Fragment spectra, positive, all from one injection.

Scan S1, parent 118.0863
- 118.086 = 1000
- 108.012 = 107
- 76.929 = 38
Ion formula probably C5H12NO2+. This scan alone may not settle the call. Elutes at 7.7 min.

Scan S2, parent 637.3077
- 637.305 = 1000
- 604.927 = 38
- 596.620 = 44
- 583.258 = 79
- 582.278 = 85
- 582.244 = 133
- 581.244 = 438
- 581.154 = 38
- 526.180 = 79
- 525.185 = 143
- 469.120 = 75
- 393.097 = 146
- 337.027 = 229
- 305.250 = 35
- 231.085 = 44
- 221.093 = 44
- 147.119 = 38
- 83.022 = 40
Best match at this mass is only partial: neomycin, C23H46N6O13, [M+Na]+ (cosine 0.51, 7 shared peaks). Formula: undetermined. Mass differences fit C4H8 to 581.244. Elutes at 10.6 min.

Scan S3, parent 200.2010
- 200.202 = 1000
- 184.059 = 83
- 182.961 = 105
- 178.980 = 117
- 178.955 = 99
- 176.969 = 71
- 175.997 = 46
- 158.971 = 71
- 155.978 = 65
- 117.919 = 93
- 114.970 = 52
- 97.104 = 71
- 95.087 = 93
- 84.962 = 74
Ion formula probably C12H26NO+. This scan alone may not settle the call. Elutes at 9.1 min.

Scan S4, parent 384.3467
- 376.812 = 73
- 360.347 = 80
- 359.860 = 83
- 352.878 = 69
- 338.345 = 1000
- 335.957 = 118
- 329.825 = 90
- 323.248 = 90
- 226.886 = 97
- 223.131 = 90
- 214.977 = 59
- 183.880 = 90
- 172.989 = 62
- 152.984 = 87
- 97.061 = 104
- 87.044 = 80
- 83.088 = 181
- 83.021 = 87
Ion formula C23H46NO3+; adduct and structure open. Elutes at 10.9 min.

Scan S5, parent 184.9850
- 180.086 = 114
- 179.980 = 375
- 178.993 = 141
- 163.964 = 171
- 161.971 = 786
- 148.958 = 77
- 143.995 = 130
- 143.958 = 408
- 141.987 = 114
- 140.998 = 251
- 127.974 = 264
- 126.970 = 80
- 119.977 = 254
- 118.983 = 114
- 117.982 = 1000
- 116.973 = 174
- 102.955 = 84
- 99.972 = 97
Reads as inorganic or metal-containing ion. Elutes at 10.5 min.

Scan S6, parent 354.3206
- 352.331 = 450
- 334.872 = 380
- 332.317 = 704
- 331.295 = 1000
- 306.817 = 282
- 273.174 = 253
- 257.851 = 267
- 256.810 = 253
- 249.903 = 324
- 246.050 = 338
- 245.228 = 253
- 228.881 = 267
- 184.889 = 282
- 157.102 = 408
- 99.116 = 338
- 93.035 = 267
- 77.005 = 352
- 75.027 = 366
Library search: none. Formula: undetermined. Elutes at 9.8 min.

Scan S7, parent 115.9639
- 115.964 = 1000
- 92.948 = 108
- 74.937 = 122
Reads as inorganic or metal-containing ion. This scan alone may not settle the call. Elutes at 10.1 min.

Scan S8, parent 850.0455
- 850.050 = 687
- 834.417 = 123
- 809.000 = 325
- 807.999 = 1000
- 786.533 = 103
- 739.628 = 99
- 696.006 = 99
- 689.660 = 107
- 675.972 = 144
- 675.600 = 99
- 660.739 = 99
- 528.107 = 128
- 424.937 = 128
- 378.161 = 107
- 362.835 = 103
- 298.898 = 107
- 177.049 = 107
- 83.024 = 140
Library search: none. Formula: undetermined. Mass differences fit C3H6 to 807.999. Elutes at 9.4 min.

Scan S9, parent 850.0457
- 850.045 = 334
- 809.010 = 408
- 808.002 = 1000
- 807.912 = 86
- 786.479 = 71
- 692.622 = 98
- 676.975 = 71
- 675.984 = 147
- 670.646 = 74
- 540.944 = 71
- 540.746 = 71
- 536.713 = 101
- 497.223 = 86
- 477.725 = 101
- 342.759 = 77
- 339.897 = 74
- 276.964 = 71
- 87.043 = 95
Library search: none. Formula: undetermined. Mass differences fit C3H6 to 808.002. Elutes at 10.2 min.

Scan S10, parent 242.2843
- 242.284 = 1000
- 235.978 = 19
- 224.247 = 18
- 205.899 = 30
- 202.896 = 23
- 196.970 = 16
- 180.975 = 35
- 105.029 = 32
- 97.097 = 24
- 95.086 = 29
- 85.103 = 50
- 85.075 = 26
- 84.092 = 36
Ion formula C16H36N+; adduct and structure open. Elutes at 10.7 min.

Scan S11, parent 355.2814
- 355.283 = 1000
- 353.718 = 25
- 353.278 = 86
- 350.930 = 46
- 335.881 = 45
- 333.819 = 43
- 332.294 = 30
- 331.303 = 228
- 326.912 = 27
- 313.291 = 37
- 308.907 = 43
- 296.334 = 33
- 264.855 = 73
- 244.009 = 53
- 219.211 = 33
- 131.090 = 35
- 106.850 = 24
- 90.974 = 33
Ion formula probably C21H39O4+. This scan alone may not settle the call. Elutes at 9.7 min.

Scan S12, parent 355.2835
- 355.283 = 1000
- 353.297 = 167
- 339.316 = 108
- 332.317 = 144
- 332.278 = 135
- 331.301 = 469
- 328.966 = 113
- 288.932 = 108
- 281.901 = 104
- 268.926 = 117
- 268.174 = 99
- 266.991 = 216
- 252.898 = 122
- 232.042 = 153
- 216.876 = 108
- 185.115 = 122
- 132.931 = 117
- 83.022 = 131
Ion formula C21H39O4+; adduct and structure open. This scan alone may not settle the call. Much of the strong signal is not assigned to this ion. Elutes at 9.5 min.

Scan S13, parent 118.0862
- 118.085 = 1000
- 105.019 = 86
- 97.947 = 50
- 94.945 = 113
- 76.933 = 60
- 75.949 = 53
Ion formula C5H12NO2+; adduct and structure open. Elutes at 9.5 min.

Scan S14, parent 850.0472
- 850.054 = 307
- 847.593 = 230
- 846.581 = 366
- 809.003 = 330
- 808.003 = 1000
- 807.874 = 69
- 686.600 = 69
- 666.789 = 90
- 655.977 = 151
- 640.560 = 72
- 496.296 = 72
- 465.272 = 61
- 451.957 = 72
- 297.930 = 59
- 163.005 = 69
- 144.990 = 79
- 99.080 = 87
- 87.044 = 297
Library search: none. Formula: undetermined. Mass differences fit C3H6 to 808.003. Elutes at 9.8 min.

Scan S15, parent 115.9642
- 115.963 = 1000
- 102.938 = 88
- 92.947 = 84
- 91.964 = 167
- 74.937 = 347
Reads as inorganic or metal-containing ion. This scan alone may not settle the call. Elutes at 10.6 min.

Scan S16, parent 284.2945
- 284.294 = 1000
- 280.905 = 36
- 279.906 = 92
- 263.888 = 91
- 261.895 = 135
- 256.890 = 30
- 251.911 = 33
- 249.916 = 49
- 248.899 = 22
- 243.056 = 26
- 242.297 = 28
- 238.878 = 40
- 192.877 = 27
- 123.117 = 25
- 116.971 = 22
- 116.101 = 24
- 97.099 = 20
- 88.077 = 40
Ion formula probably C18H38NO+. Elutes at 10.8 min.

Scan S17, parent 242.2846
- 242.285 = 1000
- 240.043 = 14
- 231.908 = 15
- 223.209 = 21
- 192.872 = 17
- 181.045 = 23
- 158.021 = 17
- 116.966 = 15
Ion formula C16H36N+; adduct and structure open. Elutes at 10.7 min.

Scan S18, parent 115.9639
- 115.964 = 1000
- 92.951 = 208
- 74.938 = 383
Reads as inorganic or metal-containing ion. This scan alone may not settle the call. Elutes at 10.6 min.

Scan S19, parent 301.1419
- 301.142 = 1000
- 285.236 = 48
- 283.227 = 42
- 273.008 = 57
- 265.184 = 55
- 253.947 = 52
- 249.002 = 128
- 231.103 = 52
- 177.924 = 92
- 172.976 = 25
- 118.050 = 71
Ion formula C16H22NaO4+; adduct and structure open. Another ion of the same compound would help confirm this. Elutes at 8.7 min.

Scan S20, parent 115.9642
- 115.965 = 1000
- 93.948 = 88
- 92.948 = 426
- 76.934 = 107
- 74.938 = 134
Reads as inorganic or metal-containing ion. This scan alone may not settle the call. Elutes at 9.4 min.

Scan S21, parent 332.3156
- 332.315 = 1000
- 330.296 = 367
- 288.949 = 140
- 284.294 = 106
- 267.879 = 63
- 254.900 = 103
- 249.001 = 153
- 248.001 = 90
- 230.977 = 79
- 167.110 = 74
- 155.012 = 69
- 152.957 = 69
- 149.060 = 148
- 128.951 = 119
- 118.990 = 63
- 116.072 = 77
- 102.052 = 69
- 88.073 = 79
Ion formula probably C19H42NO3+. This scan alone may not settle the call. Elutes at 7.9 min.

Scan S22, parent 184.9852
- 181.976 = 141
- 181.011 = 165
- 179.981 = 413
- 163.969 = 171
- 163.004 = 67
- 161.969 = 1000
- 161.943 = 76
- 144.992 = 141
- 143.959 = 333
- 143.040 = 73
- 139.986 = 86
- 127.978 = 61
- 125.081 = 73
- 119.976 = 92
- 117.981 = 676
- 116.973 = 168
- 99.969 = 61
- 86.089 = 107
Reads as inorganic or metal-containing ion. Elutes at 9.9 min.

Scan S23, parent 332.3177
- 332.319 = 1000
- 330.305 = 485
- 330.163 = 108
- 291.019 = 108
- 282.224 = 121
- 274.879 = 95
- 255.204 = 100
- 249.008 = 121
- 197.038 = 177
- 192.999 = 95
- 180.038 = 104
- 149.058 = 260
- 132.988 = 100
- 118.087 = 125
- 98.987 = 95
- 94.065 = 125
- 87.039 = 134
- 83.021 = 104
Ion formula probably C19H42NO3+. This scan alone may not settle the call. Much of the strong signal is not assigned to this ion. Elutes at 7.7 min.

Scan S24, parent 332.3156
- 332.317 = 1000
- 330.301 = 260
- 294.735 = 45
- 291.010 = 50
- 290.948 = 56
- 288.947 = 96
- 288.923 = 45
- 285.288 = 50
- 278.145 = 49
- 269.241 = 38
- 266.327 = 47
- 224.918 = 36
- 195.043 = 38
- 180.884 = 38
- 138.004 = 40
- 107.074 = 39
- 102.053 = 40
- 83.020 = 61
Ion formula C19H42NO3+; adduct and structure open. This scan alone may not settle the call. Elutes at 7.7 min.

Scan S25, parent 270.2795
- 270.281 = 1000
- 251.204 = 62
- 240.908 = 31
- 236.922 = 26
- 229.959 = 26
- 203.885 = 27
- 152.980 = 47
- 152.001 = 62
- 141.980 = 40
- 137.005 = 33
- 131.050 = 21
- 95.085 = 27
Ion formula probably C17H36NO+. This scan alone may not settle the call. Elutes at 10.7 min.

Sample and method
Source: Mus musculus
Mass spectrometer: Bruker impact HD (Q-TOF)
Preparation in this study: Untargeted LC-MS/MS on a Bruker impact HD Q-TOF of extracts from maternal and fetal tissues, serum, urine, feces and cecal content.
Material: urine
Time: embryonic day 17.5
Title: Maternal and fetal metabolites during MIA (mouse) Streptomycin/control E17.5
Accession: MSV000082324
